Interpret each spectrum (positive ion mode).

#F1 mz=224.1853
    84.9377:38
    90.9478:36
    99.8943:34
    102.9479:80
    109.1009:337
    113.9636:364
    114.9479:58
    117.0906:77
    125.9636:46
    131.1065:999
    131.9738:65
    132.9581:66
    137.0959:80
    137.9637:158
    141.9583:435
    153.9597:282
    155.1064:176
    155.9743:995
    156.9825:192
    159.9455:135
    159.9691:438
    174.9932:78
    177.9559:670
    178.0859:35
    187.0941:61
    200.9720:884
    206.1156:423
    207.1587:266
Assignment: Ion formula C10H26NO4+; adduct and structure open. A better scan would help confirm this. Eluted at 140 s.

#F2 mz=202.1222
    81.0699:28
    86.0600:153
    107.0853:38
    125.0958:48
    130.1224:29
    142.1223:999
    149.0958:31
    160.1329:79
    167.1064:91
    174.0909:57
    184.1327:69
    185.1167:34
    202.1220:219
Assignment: Tentative composition C13H16NO+. Eluted at 140 s.

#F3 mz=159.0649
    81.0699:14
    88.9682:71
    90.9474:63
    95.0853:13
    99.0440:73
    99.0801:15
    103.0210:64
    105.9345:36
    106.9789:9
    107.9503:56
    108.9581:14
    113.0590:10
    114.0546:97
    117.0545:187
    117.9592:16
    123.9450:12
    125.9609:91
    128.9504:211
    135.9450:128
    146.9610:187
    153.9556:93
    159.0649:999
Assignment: Reads as inorganic or metal-containing ion. Eluted at 143 s.

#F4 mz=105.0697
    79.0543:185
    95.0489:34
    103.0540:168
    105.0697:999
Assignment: Ion formula C8H9+; adduct and structure open. Eluted at 145 s.

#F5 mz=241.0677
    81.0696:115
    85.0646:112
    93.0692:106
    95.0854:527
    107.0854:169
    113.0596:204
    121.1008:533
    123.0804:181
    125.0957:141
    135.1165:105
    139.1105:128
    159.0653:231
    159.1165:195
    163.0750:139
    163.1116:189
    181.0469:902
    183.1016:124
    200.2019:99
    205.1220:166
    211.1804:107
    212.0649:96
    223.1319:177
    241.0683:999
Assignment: Tentatively triacetin, CC(=O)OCC(COC(C)=O)OC(C)=O (C9H14O6, [M+Na]+). A better scan would help confirm this. Eluted at 146 s.
Candidates for C9H14O6 [M+Na]+, with the chance of each: triacetin, CC(=O)OCC(COC(C)=O)OC(C)=O, p=61%; other, p=39%
Peak formulas, by exact mass: 241.0683 = C9H14NaO6+ precursor; 181.0469 = C7H10NaO4+ loss of C2H4O2; 159.0653 = C7H11O4+ loss of C2H3NaO2; 123.0804 = C8H11O+ loss of CH3NaO5; 113.0596 = C6H9O2+ loss of C3H5NaO4; 95.0854 = C7H11+ loss of C2H3NaO6; 93.0692 = C7H9+ loss of C2H5NaO6; 85.0646 = C5H9O+ loss of C4H5NaO5; 81.0696 = C6H9+ loss of C3H5NaO6

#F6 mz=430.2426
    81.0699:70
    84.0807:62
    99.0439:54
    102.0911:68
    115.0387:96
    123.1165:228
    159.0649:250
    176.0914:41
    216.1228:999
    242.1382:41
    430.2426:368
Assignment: [M+H]+ of C21H35NO8, probably COC(=O)CCC(=O)OCCN1C(C)(C)CC(OC(=O)CCC(=O)OC)CC1(C)C. Class: Carboxylic acids and derivatives. Eluted at 146 s.
Candidates for C21H35NO8 [M+H]+, with the chance of each: COC(=O)CCC(=O)OCCN1C(C)(C)CC(OC(=O)CCC(=O)OC)CC1(C)C, p=78%; other, p=22%
Peak formulas, by exact mass: 430.2426 = C21H36NO8+ precursor; 242.1382 = C12H20NO4+ loss of C9H16O4; 216.1228 = C10H18NO4+; 176.0914 = C7H14NO4+; 159.0649 = C7H11O4+ from *CCOC(=O)CCC(=O)OC; 123.1165 = C9H15+; 115.0387 = C5H7O3+ from *C(=O)CCC(=O)OC; 102.0911 = C5H12NO+; 99.0439 = C5H7O2+; 84.0807 = C5H10N+ tetrahydropyridinium (piperidine type); 81.0699 = C6H9+

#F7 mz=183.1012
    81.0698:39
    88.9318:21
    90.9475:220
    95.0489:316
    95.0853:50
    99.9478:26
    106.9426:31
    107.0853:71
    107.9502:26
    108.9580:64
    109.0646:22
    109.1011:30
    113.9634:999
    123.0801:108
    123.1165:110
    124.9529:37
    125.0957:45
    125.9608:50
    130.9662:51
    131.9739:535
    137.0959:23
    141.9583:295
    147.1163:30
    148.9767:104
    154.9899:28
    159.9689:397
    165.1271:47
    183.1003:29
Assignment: Tentative composition C10H15O3+. Possibly formed in the source. Some main peaks are unassigned, so the spectrum may be mixed. Eluted at 147 s.

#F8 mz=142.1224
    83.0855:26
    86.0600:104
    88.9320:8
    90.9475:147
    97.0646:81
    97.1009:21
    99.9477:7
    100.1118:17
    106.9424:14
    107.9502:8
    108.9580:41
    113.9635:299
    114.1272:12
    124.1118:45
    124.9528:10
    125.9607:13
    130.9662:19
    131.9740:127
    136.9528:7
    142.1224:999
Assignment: Tentative composition C8H16NO+. Eluted at 148 s.

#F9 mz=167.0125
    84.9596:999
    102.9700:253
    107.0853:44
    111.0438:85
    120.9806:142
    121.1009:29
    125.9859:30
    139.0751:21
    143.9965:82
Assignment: Reads as inorganic or metal-containing ion. Eluted at 150 s.

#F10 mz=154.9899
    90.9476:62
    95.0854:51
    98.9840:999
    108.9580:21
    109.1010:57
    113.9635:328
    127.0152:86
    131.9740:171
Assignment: Reads as inorganic or metal-containing ion. Eluted at 153 s.

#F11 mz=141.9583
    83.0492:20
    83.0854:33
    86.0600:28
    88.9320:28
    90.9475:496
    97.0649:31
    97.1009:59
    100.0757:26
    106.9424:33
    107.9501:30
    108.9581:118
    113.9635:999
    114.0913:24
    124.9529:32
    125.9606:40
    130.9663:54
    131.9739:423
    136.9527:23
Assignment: Reads as inorganic or metal-containing ion. Eluted at 156 s.

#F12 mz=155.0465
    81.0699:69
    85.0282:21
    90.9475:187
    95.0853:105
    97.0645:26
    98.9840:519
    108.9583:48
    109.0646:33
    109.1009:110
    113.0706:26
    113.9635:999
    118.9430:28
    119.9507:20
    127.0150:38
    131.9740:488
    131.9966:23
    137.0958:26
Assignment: Tentative composition C4H12O4P+. Possibly formed in the source. Some main peaks are unassigned, so the spectrum may be mixed. Eluted at 157 s.

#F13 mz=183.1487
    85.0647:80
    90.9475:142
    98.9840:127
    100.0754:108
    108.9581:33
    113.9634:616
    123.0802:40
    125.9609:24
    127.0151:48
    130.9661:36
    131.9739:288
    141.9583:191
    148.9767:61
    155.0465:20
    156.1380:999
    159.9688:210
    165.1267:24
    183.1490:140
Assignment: Ion formula C10H19N2O+; adduct and structure open. A better scan would help confirm this. Some main peaks are unassigned, so the spectrum may be mixed. Eluted at 163 s.

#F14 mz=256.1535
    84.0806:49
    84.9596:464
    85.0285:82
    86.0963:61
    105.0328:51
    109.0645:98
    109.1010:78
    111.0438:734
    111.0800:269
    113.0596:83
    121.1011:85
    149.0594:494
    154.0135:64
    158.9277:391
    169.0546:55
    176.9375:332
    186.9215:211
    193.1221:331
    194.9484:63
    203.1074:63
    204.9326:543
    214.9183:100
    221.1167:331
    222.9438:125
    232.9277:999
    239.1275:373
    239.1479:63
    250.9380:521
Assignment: Tentative composition C13H22NO4+. A better scan would help confirm this. Some main peaks are unassigned, so the spectrum may be mixed. Eluted at 164 s.

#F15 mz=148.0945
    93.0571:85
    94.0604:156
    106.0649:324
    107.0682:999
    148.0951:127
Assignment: Ion formula C9H11N2+; adduct and structure open. The selected precursor is its M+1 isotope peak. Eluted at 165 s.

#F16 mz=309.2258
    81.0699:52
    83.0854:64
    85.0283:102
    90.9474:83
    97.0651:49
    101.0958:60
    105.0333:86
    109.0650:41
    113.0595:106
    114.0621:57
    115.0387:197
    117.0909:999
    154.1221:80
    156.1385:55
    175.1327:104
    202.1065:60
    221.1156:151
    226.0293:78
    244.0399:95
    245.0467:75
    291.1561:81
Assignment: C15H33O6+; most likely C15H32O6 as [M+H]+. No structure assigned. Class: Organooxygen compounds. A better scan would help confirm this. Eluted at 165 s.
Candidates for C15H32O6 [M+H]+, with the chance of each: PPG (5), CC(O)COC(C)COC(C)COC(C)COC(C)CO, p=16%; OCCCOCCCOCCCOCCCOCCCO, p=8%; CC(O)COCC(C)OC(C)COCC(C)OC(C)CO, p=6%; CC(O)COC(C)COCC(C)OCC(C)OCC(C)O, p=4%; CC(O)COCC(C)OCC(C)OCC(C)OCC(C)O (in silico), p=3%; other, p=63%
Peak formulas, by exact mass: 175.1327 = C9H19O3+ loss of C6H14O3; 117.0909 = C6H13O2+ loss of C9H20O4; 115.0387 = C5H7O3+ loss of C10H26O3; 113.0595 = C6H9O2+ loss of C9H24O4; 109.0650 = C7H9O+; 105.0333 = C7H5O+; 101.0958 = C6H13O+; 97.0651 = C6H9O+; 85.0283 = C4H5O2+; 83.0854 = C6H11+; 81.0699 = C6H9+

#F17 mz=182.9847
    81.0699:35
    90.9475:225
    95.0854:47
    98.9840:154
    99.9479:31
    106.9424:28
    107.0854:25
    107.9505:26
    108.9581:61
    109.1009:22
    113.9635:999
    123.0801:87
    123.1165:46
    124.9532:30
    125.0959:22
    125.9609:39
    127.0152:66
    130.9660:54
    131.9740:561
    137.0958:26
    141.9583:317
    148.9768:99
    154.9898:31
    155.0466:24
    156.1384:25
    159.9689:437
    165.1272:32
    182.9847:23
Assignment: Reads as inorganic or metal-containing ion. Eluted at 167 s.

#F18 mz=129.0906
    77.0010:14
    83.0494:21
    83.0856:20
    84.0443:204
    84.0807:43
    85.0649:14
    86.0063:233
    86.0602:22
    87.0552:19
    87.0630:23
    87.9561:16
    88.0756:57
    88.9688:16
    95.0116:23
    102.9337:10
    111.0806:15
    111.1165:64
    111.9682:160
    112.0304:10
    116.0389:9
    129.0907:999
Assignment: Small ions: 111.0806 C7H11O+, 88.0756 C4H10NO+, 87.0552 C3H7N2O+, 86.0602 C4H8NO+, 85.0649 C5H9O+, 84.0807 C5H10N+, 84.0443 C4H6NO+, 83.0856 C6H11+, 83.0494 C5H7O+. Often a marker: 84.0807 (lysine or pipecolate immonium), 84.0443 (glutamate or glutamine fragment); isomers are possible. Eluted at 167 s.

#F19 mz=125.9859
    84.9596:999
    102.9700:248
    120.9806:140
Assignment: Reads as calcium adduct ion (CaC3H4NO2+). Eluted at 167 s.

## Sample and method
Sample origin: Homo sapiens
Instrument: Q Exactive
Sample: method: C18 reverse phase, ESI positive, Q Exactive; extract: methanol-water (1:1); material: tooth powder; clinical group: no disease reported
Project: phase2 1000 teeth
Accession: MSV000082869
